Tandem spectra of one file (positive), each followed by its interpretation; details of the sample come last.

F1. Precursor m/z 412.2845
69.0699 73 C5H9+
81.0700 45 C6H9+
83.0855 41 C6H11+
95.0855 72 C7H11+
97.0648 232 C6H9O+
107.0854 43 C8H11+
109.0648 178 C7H9O+
109.1011 69 C8H13+
119.0856 55 C9H11+
121.1011 40
140.0341 41 C6H6NO3+
143.0855 100 C11H11+
170.1174 158 C9H16NO2+
182.1175 680 C10H16NO2+
183.1205 43
196.0968 85 C10H14NO3+
196.1332 63 C11H18NO2+
201.1636 56 C15H21+
213.1637 137 C16H21+
214.1072 999
215.1108 63
217.1949 79 C16H25+
224.1643 58 C13H22NO2+
225.1638 106 C17H21+
231.1741 82 C16H23O+
384.2901 71 C25H38NO2+ (CO lost)
394.2737 211 C26H36NO2+ (H2O lost)
412.2841 432 C26H38NO3+ (precursor)
-> Composition C26H38NO3+; not identified further. Likely class: Prenol lipids. (p = 0.99). Eluted at 10.2 min.

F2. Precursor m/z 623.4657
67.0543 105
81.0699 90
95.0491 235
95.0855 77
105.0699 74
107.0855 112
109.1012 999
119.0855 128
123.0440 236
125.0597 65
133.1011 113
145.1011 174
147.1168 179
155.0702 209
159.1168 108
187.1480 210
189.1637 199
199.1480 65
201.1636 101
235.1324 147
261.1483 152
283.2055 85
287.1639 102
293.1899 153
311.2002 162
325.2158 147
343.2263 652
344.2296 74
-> Small ions: 159.1168 C12H15+, 155.0702 C8H11O3+, 147.1168 C11H15+, 145.1011 C11H13+, 133.1011 C10H13+, 125.0597 C7H9O2+, 123.0440 C7H7O2+, 119.0855 C9H11+, 109.1012 C8H13+, 107.0855 C8H11+, 105.0699 C8H9+, 95.0855 C7H11+, 95.0491 C6H7O+, 81.0699 C6H9+, 67.0543 C5H7+. Candidate ion formulas, none certain: C40H63O5+, score 0.43. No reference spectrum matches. Eluted at 10.3 min.

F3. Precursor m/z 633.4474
163.0364 73 C7H8NaO3+
277.2154 5
493.4012 368 C32H54NaO2+
494.4047 68
633.4478 999 C39H62NaO5+ (precursor)
-> Ion C39H62NaO5+, likely [M+Na]+ of C39H62O5; structure open. This scan alone may not settle the call. (p = 0.73). Eluted at 10.4 min.

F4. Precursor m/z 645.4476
81.0698 23
95.0854 17
105.0699 107 C8H9+
109.1010 15
119.0855 20
133.1011 12
147.1165 53 C11H15+
177.0521 649 C8H10NaO3+
178.0557 20
189.1636 13
211.1458 11
218.0783 40
303.2291 85 C18H32NaO2+
365.2082 721 C22H30NaO3+
366.2114 87
491.3857 377 C32H52NaO2+
492.3885 71
645.4476 999 C40H62NaO5+ (precursor)
-> Best ion formula, uncertain: C40H62NaO5+. (p = 0.51). Eluted at 10.4 min.

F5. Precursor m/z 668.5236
59.0606 951
67.0544 113 C5H7+
81.0698 133 C6H9+
95.0492 172 C6H7O+
95.0856 97 C7H11+
100.1120 96
107.0855 105 C8H11+
109.1012 999 C8H13+
110.0714 230
123.0438 190 C7H7O2+
133.1010 101 C10H13+
145.1007 129 C11H13+
147.1169 141 C11H15+
155.0702 188 C8H11O3+
187.1482 146 C14H19+
189.1636 187 C14H21+
196.1334 89 C11H18NO2+
201.1631 98 C15H21+
210.1488 185 C12H20NO2+
228.1599 100 C12H22NO3+
235.1322 135 C14H19O3+
261.1487 153 C16H21O3+
287.1635 96 C18H23O3+
293.1889 158
311.2004 161 C21H27O2+
325.2156 128 C22H29O2+
343.2263 849 C22H31O3+
344.2290 112
-> Best ion formula, uncertain: C42H70NO5+. (p = 0.59). Eluted at 10.4 min.

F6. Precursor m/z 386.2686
81.0698 46 C6H9+
95.0855 102 C7H11+
105.0698 63 C8H9+
107.0854 58 C8H11+
109.1011 53 C8H13+
119.0855 67 C9H11+
121.1015 67
135.1168 46 C10H15+
145.1012 64 C11H13+
147.1165 61 C11H15+
170.1176 438 C9H16NO2+
173.1324 274 C13H17+
175.1478 114 C13H19+
182.1177 74 C10H16NO2+
187.1482 54 C14H19+
189.1638 69 C14H21+
191.1795 156 C14H23+
196.0970 109 C10H14NO3+
196.1332 225 C11H18NO2+
199.1477 73 C15H19+
214.1073 999
215.1102 48
247.1665 48
311.1880 46
357.2190 38
368.2579 521 C24H34NO2+ (H2O lost)
369.2634 66
386.2689 651 C24H36NO3+ (precursor)
-> Ion C24H36NO3+, likely [M+H]+ of C24H35NO3; structure open. (p = 0.91). Eluted at 10.4 min.

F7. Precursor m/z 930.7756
67.0543 733 C5H7+
69.0699 383 C5H9+
71.0856 224 C5H11+
79.0542 281 C6H7+
81.0699 999 C6H9+
83.0855 329 C6H11+
93.0699 423 C7H9+
95.0855 995 C7H11+
97.1012 308 C7H13+
99.0804 250 C6H11O+
107.0855 417 C8H11+
109.1012 598 C8H13+
119.0855 218 C9H11+
121.1012 454
123.1167 272 C9H15+
133.1012 270 C10H13+
135.1168 380 C10H15+
147.1166 225 C11H15+
149.1325 221 C11H17+
161.1323 199 C12H17+
259.2054 261 C18H27O+
277.2161 393 C18H29O2+
489.3577 239 C30H49O5+
599.5023 340 C39H67O4+
601.5188 542 C39H69O4+
613.4803 442
615.4969 745 C39H67O5+
771.6114 401 C48H83O7+
-> Ion C57H104NO8+, likely [M+NH4]+ of C57H100O8; structure open. (p = 0.88). Eluted at 10.5 min.

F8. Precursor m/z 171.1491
55.0545 42 C4H7+
57.0701 15
59.0606 24
69.0699 18
69.9709 19
70.0651 14
72.0444 358 C3H6NO+ (C6H13N lost)
81.0699 24
83.0854 116 C6H11+ (C3H8N2O lost)
84.0444 43 C4H6NO+ (C5H13N lost)
85.0760 17
86.0965 15
89.0709 596 C3H9N2O+ (C6H10 lost)
90.0743 15
92.0492 14
100.1121 34 C6H14N+ (C3H5NO lost)
102.0188 15
107.0855 15
109.1014 21
111.0439 17
111.0918 32 C6H11N2+ (C3H8O lost)
113.1074 15
125.0599 14
126.1026 33
130.0500 84
153.0911 13
154.1340 23
171.1490 999 C9H19N2O+ (precursor)
-> Ion C9H19N2O+, likely [M+H]+ of C9H18N2O; structure open. (p = 0.88). Eluted at 10.5 min.
Ranked candidates for C9H18N2O [M+H]+: 0.24 3-Cyclohexyl-1,1-dimethylurea, CN(C)C(=O)NC1CCCCC1; 0.76 other

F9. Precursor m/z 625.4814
67.0543 154 C5H7+
69.0699 160 C5H9+
81.0699 607 C6H9+
93.0699 212 C7H9+
95.0491 309 C6H7O+
95.0855 638 C7H11+
107.0855 412 C8H11+
109.1011 483 C8H13+
119.0855 260 C9H11+
121.1011 407
123.0440 999 C7H7O2+
133.1011 172 C10H13+
135.1168 320 C10H15+
147.1168 130 C11H15+
155.0703 196 C8H11O3+
185.0961 175 C13H13O+
189.1637 166 C14H21+
191.1794 326 C14H23+
203.1065 176 C13H15O2+
211.1118 141 C15H15O+
225.1272 157 C16H17O+
295.2054 224 C21H27O+
313.2160 266 C21H29O2+
345.2419 213 C22H33O3+
363.2526 400 C22H35O4+
471.4193 177 C32H55O2+
593.4563 134 C39H61O4+ (CH4O lost)
625.4813 423 C40H65O5+ (precursor)
-> Best ion formula, uncertain: C40H65O5+. This scan alone may not settle the call. (p = 0.90). Eluted at 10.5 min.

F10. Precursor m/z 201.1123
67.0543 79 C5H7+
79.0543 229 C6H7+
81.0699 114 C6H9+
93.0699 299 C7H9+
95.0855 128 C7H11+
97.0646 78 C6H9O+
109.1011 182 C8H13+ (C2H4O4 lost)
118.0399 141
119.0855 286 C9H11+ (CH6O4 lost)
120.0556 260
121.0644 118 C8H9O+ (C2H8O3 lost)
121.1012 227
123.0439 94 C7H7O2+ (C3H10O2 lost)
123.0802 88 C8H11O+ (C2H6O3 lost)
136.0506 109
137.0962 290 C9H13O+ (CH2O2 + H2O lost)
138.0661 109
145.1014 80
147.0804 267 C10H11O+ (3 H2O lost)
155.0960 108
158.0529 106
159.0665 275
160.0744 451
161.0821 999
165.0910 925 C10H13O2+ (2 H2O lost)
179.0927 144
183.1021 564 C10H15O3+ (H2O lost)
201.1117 444 C10H17O4+ (precursor)
-> Ion C10H17O4+, likely [M+H]+ of C10H16O4; structure open. (p = 0.84). Eluted at 10.5 min.

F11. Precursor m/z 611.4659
67.0543 112 C5H7+
81.0699 177 C6H9+
95.0491 124 C6H7O+
95.0855 166 C7H11+
105.0699 85 C8H9+
107.0855 167 C8H11+
109.1011 999 C8H13+
119.0854 147 C9H11+
121.1011 105
123.0440 249 C7H7O2+
133.1010 127 C10H13+
135.1168 77 C10H15+
141.0546 161 C7H9O3+
145.1011 134 C11H13+
147.1167 187 C11H15+
159.1166 81 C12H15+
187.1480 128 C14H19+
189.1637 177 C14H21+
201.1637 81 C15H21+
221.1168 126 C13H17O3+
247.1325 143 C15H19O3+
273.1484 92 C17H21O3+
293.1896 98 C21H25O+
311.2003 199 C21H27O2+
329.2108 720 C21H29O3+
331.2264 71 C21H31O3+
349.2367 95 C21H33O4+
611.4655 72 C39H63O5+ (precursor)
-> Best ion formula, uncertain: C39H63O5+. Another ion of the same compound would help confirm this. (p = 0.75). Eluted at 10.6 min.

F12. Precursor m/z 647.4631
177.0521 134
178.0561 7
218.0788 7
493.4011 361 C29H58KO3+
494.4045 65
647.4634 999 C37H68KO6+ (precursor)
-> Best ion formula, uncertain: C37H68KO6+. Eluted at 10.6 min.

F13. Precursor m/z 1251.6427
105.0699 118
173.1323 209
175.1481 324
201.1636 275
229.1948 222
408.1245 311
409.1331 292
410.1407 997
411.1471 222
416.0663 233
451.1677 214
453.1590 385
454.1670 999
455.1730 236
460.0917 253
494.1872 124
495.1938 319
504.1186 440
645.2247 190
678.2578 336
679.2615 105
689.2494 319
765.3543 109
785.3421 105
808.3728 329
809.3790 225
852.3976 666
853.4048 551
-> Small ions: 173.1323 C13H17+, 105.0699 C8H9+. Formula: undetermined. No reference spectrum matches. Eluted at 10.6 min.

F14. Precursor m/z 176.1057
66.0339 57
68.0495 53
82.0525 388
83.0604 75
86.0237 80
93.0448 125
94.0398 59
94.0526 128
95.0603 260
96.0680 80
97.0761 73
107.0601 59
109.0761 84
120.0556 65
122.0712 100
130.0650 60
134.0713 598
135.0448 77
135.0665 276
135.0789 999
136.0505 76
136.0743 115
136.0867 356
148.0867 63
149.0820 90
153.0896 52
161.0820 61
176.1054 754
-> Small ions: 161.0820 C8H9N4+, 149.0820 C7H9N4+, 148.0867 C8H10N3+, 136.0867 C7H10N3+, 135.0665 C6H7N4+, 134.0713 C7H8N3+, 130.0650 C9H8N+, 122.0712 C6H8N3+, 120.0556 C6H6N3+, 109.0761 C6H9N2+, 107.0601 C6H7N2+, 68.0495 C4H6N+, 66.0339 C4H4N+. Formula: undetermined. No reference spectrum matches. Eluted at 10.6 min.

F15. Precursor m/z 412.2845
69.0699 78 C5H9+
81.0698 66 C6H9+
83.0855 88 C6H11+
95.0855 62 C7H11+
97.0648 87 C6H9O+
107.0854 40
109.0649 47 C7H9O+
109.1011 50 C8H13+
119.0854 49 C9H11+
143.0855 104 C11H11+
170.1174 160 C9H16NO2+
182.1175 724 C10H16NO2+
183.1200 49
196.0966 93 C10H14NO3+
196.1332 72 C11H18NO2+
201.1634 58 C15H21+
213.1636 133 C16H21+
214.1072 999
215.1106 74
217.1953 78 C16H25+
224.1641 64 C13H22NO2+
225.1637 94 C17H21+
231.1741 72 C16H23O+
243.1741 46 C17H23O+
384.2897 85 C25H38NO2+ (CO lost)
394.2738 246 C26H36NO2+ (H2O lost)
395.2783 45
412.2841 509 C26H38NO3+ (precursor)
-> Composition C26H38NO3+; not identified further. Likely class: Prenol lipids. (p = 0.99). Eluted at 10.6 min.

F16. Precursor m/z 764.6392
55.0545 68 C4H7+
57.0702 213 C4H9+
67.0543 698 C5H7+
69.0700 119 C5H9+
71.0856 205 C5H11+
81.0699 415 C6H9+
83.0855 206 C6H11+
85.0760 59
85.1011 117 C6H13+
87.0916 83
93.0698 74 C7H9+
95.0855 434 C7H11+
97.1011 103 C7H13+
109.1011 999 C8H13+
119.0855 100 C9H11+
120.9662 59
121.1011 79
123.1166 111 C9H15+
155.1066 108 C9H15O2+
173.1171 288 C9H17O3+
239.2372 66 C16H31O+
263.2370 79 C18H31O+
467.3726 835 C28H51O5+
468.3762 149
491.3728 586 C30H51O5+
492.3761 122
575.5023 392 C37H67O4+
576.5051 98
-> Best ion formula, uncertain: C46H86NO7+. Eluted at 10.7 min.

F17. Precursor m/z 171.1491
55.0545 31 C4H7+
57.0701 13
59.0605 16
69.0699 11
69.9552 10
70.0650 12
72.0444 317 C3H6NO+ (C6H13N lost)
72.0807 11
81.0698 11
83.0854 88 C6H11+ (C3H8N2O lost)
84.0443 30 C4H6NO+ (C5H13N lost)
85.0761 10
89.0709 612 C3H9N2O+ (C6H10 lost)
90.0743 17
92.0495 11
93.0574 9
97.1012 11
100.1121 42 C6H14N+ (C3H5NO lost)
102.0187 11
109.1009 13
111.0439 9
111.0916 21
113.1070 13
126.1026 34
127.0980 10
130.0497 41
154.1331 24
171.1490 999 C9H19N2O+ (precursor)
-> Ion C9H19N2O+, likely [M+H]+ of C9H18N2O; structure open. (p = 0.88). Eluted at 10.7 min.
Ranked candidates for C9H18N2O [M+H]+: 0.27 3-Cyclohexyl-1,1-dimethylurea, CN(C)C(=O)NC1CCCCC1; 0.73 other

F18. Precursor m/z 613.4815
67.0543 160 C5H7+
69.0699 211 C5H9+
81.0698 780 C6H9+
93.0698 294 C7H9+
95.0491 170 C6H7O+
95.0854 818 C7H11+
107.0854 489 C8H11+
109.1011 683 C8H13+
119.0854 240 C9H11+
121.1011 566
123.0439 999 C7H7O2+
133.1011 182 C10H13+
135.1167 478 C10H15+
141.0545 173 C7H9O3+
147.1167 160 C11H15+
185.0961 240 C13H13O+
189.1635 147 C14H21+
191.1793 463 C14H23+
203.1066 239 C13H15O2+
221.1166 299 C13H17O3+
225.1273 172 C16H17O+
295.2054 261 C21H27O+
313.2158 399 C21H29O2+
331.2263 399 C21H31O3+
349.2367 481 C21H33O4+
473.4346 211 C32H57O2+
595.4709 215 C37H64NaO4+ (H2O lost)
613.4807 509 C37H66NaO5+ (precursor)
-> Best ion formula, uncertain: C37H66NaO5+. Another ion of the same compound would help confirm this. (p = 0.78). Eluted at 10.7 min.

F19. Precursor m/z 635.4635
81.0696 6
163.0364 107 C7H8NaO3+
204.0619 6
495.4166 454 C32H56NaO2+
496.4197 78
589.4703 6
635.4631 999 C39H64NaO5+ (precursor)
-> Best ion formula, uncertain: C39H64NaO5+. Another ion of the same compound would help confirm this. (p = 0.70). Eluted at 10.8 min.

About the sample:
Source: Alternaria
MS platform: Q Exactive
Preparation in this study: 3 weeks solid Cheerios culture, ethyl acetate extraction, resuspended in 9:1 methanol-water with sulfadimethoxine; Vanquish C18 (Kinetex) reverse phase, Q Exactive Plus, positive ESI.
Sample metadata: extract: ethyl acetate; material: fungal culture extract; time: 3 weeks; method: C18 reverse phase, positive ESI, Q Exactive
Study: Chemical and Genetic Fungal Diversity
